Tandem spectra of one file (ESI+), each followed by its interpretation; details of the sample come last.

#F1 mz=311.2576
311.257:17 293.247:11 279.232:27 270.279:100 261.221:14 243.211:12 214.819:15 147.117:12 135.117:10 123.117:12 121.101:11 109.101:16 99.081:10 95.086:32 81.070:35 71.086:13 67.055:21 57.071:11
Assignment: Composition C19H35O3+; not identified further. Estimated probability 1.00. RT 678 s.
Fragment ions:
  311.257 C19H35O3+ (precursor)
  279.232 C18H31O2+
  261.221 C18H29O+
  243.211 C18H27+
  147.117 C11H15+
  135.117 C10H15+
  123.117 C9H15+
  121.101 C9H13+
  109.101 C8H13+
  99.081 C6H11O+
  95.086 C7H11+
  81.070 C6H9+
  71.086 C5H11+
  67.055 C5H7+
  57.071 C4H9+

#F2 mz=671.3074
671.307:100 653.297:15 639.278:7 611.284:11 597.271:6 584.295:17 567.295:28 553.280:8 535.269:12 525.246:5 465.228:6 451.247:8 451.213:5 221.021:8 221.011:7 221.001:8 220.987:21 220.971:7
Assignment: Ion formula probably C37H43N4O8+. RT 693 s.

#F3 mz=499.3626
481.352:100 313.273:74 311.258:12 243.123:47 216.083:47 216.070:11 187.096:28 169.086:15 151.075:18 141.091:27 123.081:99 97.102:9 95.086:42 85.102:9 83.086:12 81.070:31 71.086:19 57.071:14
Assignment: Ion formula probably C28H51O7+. RT 696 s.
Fragment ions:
  481.352 C28H49O6+
  313.273 C19H37O3+
  311.258 C19H35O3+
  243.123 C12H19O5+
  187.096 C9H15O4+
  169.086 C9H13O3+
  151.075 C9H11O2+
  141.091 C8H13O2+
  123.081 C8H11O+
  97.102 C7H13+
  95.086 C7H11+
  85.102 C6H13+
  83.086 C6H11+
  81.070 C6H9+
  71.086 C5H11+
  57.071 C4H9+

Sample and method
Study organism: Synechococcus and Environmental
Mass spectrometer: Q-Exactive HF
Preparation in this study: DOM extracted on PPL solid phase; LC-MS/MS on Q-Exactive HF in positive mode, data-dependent MS2.
Run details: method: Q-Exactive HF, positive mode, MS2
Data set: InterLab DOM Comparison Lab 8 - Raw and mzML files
Tags: InterLab DOM Samples
